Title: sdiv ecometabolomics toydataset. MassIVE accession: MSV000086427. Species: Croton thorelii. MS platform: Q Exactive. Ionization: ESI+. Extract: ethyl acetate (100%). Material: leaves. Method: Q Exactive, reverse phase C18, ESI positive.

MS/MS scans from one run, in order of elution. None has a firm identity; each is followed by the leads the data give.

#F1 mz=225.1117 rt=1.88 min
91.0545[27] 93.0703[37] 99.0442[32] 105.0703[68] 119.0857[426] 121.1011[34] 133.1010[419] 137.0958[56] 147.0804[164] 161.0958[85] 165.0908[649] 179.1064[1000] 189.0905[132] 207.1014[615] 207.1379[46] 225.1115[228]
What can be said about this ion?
Ion C12H17O4+, likely [M+H]+ of C12H16O4; structure open.
Peak formulas, by exact mass: 105.0703 C8H9+ | 119.0857 C9H11+ | 133.1010 C10H13+ | 137.0958 C9H13O+ | 147.0804 C10H11O+ | 161.0958 C11H13O+ | 165.0908 C10H13O2+ | 179.1064 C11H15O2+ | 207.1014 C12H15O3+ | 225.1115 C12H17O4+ precursor

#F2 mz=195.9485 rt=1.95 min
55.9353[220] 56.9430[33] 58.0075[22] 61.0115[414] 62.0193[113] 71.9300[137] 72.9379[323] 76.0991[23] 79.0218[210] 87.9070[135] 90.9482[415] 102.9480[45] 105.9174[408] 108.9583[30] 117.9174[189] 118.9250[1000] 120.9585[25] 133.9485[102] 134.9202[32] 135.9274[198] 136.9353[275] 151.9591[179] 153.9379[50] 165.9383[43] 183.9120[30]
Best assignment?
Likely inorganic or metal-containing ion.

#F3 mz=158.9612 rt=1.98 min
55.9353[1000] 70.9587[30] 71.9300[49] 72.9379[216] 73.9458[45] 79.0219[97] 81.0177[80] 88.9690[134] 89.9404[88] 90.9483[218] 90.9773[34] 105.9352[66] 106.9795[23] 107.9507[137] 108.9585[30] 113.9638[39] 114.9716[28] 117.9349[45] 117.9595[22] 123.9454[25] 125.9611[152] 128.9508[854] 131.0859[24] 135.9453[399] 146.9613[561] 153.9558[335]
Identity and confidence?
Likely inorganic or metal-containing ion.

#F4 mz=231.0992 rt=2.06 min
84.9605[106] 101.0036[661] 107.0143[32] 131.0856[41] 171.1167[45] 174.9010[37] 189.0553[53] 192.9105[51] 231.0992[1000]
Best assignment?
Ion formula C12H16NaO3+; adduct and structure open. This ion alone may not settle the call.

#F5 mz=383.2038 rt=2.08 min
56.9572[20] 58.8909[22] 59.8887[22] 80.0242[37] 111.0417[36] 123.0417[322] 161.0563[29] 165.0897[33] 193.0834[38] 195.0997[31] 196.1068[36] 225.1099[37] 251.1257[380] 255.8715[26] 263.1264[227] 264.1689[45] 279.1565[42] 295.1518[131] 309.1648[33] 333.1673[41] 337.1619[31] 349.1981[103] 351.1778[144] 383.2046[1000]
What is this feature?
Ion C18H32NaO7+, likely [M+Na]+ of C18H32O7; structure open. This scan alone may not settle the call.
Peak formulas, by exact mass: 111.0417 C4H8NaO2+ | 123.0417 C5H8NaO2+ | 165.0897 C8H14NaO2+ | 193.0834 C9H14NaO3+ | 195.0997 C9H16NaO3+ | 225.1099 C10H18NaO4+ | 251.1257 C12H20NaO4+ | 263.1264 C13H20NaO4+ | 295.1518 C14H24NaO5+ | 351.1778 C17H28NaO6+ | 383.2046 C18H32NaO7+ precursor

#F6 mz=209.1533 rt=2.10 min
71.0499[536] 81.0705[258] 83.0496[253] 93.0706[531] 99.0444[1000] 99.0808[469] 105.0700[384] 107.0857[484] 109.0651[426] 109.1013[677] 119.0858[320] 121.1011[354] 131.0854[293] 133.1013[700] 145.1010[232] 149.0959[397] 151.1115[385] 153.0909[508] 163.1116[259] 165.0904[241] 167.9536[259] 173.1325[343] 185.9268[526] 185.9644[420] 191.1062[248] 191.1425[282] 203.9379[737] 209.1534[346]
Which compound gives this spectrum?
Ion C13H21O2+, likely [M+H]+ of C13H20O2; structure open.
Peak formulas, by exact mass: 71.0499 C4H7O+ | 81.0705 C6H9+ | 83.0496 C5H7O+ | 93.0706 C7H9+ | 99.0444 C5H7O2+ | 99.0808 C6H11O+ | 105.0700 C8H9+ | 107.0857 C8H11+ | 109.0651 C7H9O+ | 109.1013 C8H13+ | 119.0858 C9H11+ | 121.1011 C9H13+ | 131.0854 C10H11+ | 133.1013 C10H13+ | 145.1010 C11H13+ | 149.0959 C10H13O+ | 151.1115 C10H15O+ | 153.0909 C9H13O2+ | 163.1116 C11H15O+ | 173.1325 C13H17+ | 209.1534 C13H21O2+ precursor

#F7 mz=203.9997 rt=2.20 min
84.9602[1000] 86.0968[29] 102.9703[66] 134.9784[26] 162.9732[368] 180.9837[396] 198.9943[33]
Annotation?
Likely inorganic or metal-containing ion.

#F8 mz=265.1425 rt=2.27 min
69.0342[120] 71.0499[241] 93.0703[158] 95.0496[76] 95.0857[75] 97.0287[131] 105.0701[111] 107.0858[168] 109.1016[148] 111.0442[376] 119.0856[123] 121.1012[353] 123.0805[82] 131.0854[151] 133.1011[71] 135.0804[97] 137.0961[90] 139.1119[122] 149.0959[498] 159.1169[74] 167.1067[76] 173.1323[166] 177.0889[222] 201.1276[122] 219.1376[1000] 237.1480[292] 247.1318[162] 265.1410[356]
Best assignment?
Ion C15H21O4+, likely [M+H]+ of C15H20O4; structure open. This scan alone may not settle the call.
Peak formulas, by exact mass: 69.0342 C4H5O+ | 71.0499 C4H7O+ | 93.0703 C7H9+ | 95.0496 C6H7O+ | 95.0857 C7H11+ | 97.0287 C5H5O2+ | 105.0701 C8H9+ | 107.0858 C8H11+ | 109.1016 C8H13+ | 111.0442 C6H7O2+ | 119.0856 C9H11+ | 121.1012 C9H13+ | 123.0805 C8H11O+ | 131.0854 C10H11+ | 133.1011 C10H13+ | 135.0804 C9H11O+ | 137.0961 C9H13O+ | 139.1119 C9H15O+ | 149.0959 C10H13O+ | 159.1169 C12H15+ | 167.1067 C10H15O2+ | 173.1323 C13H17+ | 201.1276 C14H17O+

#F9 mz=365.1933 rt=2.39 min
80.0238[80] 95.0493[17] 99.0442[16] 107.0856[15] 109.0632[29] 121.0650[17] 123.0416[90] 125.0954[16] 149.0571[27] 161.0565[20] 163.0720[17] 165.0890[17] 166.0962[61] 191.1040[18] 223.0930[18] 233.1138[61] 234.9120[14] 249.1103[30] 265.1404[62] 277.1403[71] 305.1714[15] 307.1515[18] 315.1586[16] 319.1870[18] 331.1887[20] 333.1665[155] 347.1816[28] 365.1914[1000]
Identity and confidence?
Small ions: 121.0650 C8H9O+, 107.0856 C8H11+, 99.0442 C5H7O2+, 95.0493 C6H7O+.

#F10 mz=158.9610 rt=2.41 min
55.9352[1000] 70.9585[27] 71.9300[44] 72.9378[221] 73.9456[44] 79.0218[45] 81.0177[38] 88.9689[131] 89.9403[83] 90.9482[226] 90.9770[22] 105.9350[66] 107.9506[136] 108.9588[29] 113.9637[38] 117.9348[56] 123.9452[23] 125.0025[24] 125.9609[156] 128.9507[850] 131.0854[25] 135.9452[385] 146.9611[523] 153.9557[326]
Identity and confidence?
Likely inorganic or metal-containing ion.

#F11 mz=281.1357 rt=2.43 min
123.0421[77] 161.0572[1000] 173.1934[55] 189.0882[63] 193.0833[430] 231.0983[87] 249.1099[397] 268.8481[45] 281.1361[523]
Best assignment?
Neutral losses: CH4O to 249.1099.

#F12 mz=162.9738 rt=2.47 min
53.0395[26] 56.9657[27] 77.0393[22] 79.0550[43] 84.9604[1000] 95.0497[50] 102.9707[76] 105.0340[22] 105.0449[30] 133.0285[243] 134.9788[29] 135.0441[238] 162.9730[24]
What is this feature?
Probably not a sample metabolite as such: calcium adduct ion, CaC3H7O3S+.

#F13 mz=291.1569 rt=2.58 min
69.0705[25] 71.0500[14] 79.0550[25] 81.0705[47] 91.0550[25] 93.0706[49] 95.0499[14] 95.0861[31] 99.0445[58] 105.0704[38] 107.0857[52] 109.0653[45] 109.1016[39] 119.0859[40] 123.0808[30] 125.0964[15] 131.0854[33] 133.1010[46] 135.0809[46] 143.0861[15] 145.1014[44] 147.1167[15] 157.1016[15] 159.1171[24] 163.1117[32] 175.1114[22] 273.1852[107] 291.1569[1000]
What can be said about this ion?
Ion C15H24NaO4+, likely [M+Na]+ of C15H24O4; structure open. This scan alone may not settle the call.
Peak formulas, by exact mass: 69.0705 C5H9+ | 71.0500 C4H7O+ | 79.0550 C6H7+ | 81.0705 C6H9+ | 91.0550 C7H7+ | 93.0706 C7H9+ | 95.0499 C6H7O+ | 95.0861 C7H11+ | 99.0445 C5H7O2+ | 105.0704 C8H9+ | 107.0857 C8H11+ | 109.0653 C7H9O+ | 109.1016 C8H13+ | 119.0859 C9H11+ | 123.0808 C8H11O+ | 125.0964 C8H13O+ | 131.0854 C10H11+ | 133.1010 C10H13+ | 135.0809 C9H11O+ | 143.0861 C11H11+ | 145.1014 C11H13+ | 147.1167 C11H15+ | 157.1016 C12H13+ | 159.1171 C12H15+ | 163.1117 C11H15O+ | 175.1114 C12H15O+ | 291.1569 C15H24NaO4+ precursor

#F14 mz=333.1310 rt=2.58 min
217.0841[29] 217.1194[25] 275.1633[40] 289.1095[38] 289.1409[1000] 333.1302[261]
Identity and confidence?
Tentative composition C16H22NaO6+.
Peak formulas, by exact mass: 289.1409 C15H22NaO4+ | 333.1302 C16H22NaO6+ precursor

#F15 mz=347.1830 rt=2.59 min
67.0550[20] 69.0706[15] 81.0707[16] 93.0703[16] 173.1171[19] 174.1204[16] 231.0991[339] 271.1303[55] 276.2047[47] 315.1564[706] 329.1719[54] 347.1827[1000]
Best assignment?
Ion C18H28NaO5+, likely [M+Na]+ of C18H28O5; structure open.

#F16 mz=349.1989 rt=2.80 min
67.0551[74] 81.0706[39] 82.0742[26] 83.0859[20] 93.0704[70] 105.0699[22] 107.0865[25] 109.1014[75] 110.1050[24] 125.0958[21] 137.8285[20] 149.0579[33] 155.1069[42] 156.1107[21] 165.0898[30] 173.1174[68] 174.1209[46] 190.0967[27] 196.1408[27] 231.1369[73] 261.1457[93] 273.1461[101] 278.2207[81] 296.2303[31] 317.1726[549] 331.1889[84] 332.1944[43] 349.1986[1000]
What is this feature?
Tentative composition C18H30NaO5+.
Peak formulas, by exact mass: 67.0551 C5H7+ | 81.0706 C6H9+ | 93.0704 C7H9+ | 105.0699 C8H9+ | 107.0865 C8H11+ | 109.1014 C8H13+ | 149.0579 C7H10NaO2+ | 155.1069 C9H15O2+ | 165.0898 C8H14NaO2+ | 173.1174 C9H17O3+ | 231.1369 C13H20NaO2+ | 273.1461 C15H22NaO3+ | 317.1726 C17H26NaO4+ | 331.1889 C18H28NaO4+ | 349.1986 C18H30NaO5+ precursor

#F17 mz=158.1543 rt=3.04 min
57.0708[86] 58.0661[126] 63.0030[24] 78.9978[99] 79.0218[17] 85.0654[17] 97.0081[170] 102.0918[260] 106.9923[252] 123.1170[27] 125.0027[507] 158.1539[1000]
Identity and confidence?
Tentative composition C9H20NO+. This scan alone may not settle the call.

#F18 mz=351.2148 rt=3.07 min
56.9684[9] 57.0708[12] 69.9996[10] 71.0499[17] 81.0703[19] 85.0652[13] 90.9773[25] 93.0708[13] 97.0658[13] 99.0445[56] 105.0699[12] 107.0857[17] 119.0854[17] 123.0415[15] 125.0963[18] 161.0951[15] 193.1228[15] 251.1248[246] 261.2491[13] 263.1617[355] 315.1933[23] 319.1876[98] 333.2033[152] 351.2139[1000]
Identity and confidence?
Tentative composition C18H32NaO5+. This ion alone may not settle the call.

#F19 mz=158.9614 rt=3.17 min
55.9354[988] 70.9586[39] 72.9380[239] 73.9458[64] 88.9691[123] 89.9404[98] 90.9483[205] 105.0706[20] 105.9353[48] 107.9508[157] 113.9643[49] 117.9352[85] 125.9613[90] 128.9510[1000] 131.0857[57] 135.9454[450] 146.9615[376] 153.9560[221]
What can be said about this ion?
Likely inorganic or metal-containing ion.
